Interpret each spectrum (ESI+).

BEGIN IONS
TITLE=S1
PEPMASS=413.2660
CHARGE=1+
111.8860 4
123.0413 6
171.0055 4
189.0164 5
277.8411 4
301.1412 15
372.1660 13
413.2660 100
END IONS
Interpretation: Tentatively Diisooctyl phthalate, CC(C)CCCCCOC(=O)c1ccccc1C(=O)OCCCCCC(C)C or a related isomer (C24H38O4, [M+Na]+). It comes off at 11.9 min.
Chance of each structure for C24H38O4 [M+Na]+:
Dioctyl Phthalate, CCCCCCCCOC(=O)c1ccccc1C(=O)OCCCCCCCC: 30%
Diisooctyl phthalate, CC(C)CCCCCOC(=O)c1ccccc1C(=O)OCCCCCC(C)C: 17%
CCCCCCC(C)OC(=O)c1ccccc1C(=O)OC(C)CCCCCC: 6%
other: 47%

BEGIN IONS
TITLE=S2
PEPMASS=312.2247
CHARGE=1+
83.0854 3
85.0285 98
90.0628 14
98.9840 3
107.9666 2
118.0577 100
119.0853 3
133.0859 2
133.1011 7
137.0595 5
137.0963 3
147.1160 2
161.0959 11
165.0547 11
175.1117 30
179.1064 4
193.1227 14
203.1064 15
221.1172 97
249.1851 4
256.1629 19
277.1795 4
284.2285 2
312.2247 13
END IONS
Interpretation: Losses from the precursor: C4H8 to 256.1629. Fragments with one fitting formula: 85.0285 C4H5O2+. It comes off at 10.3 min.

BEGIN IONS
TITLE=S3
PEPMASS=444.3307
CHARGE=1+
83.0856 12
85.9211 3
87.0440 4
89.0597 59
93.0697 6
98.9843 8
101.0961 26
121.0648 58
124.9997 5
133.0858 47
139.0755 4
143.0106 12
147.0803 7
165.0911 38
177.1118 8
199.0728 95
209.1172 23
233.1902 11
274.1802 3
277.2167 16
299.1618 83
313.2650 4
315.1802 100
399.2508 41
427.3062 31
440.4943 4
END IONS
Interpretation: Tentatively CC(C)(C)CC(C)(C)c1ccc(OCCOCCOCCOCCOCCO)cc1 or a related isomer (C24H42O6, [M+NH4]+). It comes off at 10.4 min.
Chance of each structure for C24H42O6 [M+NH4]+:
CC(C)(C)CC(C)(C)c1ccc(OCCOCCOCCOCCOCCO)cc1: 35%
other: 65%

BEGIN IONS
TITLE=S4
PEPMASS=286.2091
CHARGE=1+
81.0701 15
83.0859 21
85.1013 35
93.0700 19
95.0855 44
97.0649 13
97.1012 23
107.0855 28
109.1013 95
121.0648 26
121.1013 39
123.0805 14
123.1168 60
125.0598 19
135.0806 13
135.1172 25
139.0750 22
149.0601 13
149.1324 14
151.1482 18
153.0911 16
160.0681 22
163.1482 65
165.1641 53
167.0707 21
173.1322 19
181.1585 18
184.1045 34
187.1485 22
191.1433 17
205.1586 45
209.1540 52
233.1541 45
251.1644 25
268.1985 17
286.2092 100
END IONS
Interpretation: Losses from the precursor: H2O to 268.1985. Best ion formula, uncertain: C16H29O4+. What was isolated is the M+1 isotope of that ion. It comes off at 10.2 min.

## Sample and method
Source given for the study: environmental samples
MS platform: Q Exactive
Material: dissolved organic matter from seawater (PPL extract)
Extract: solid phase extraction (PPL), methanol
Method: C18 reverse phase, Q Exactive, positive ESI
Project: Lab ETNP 2017 and 2018
Accession: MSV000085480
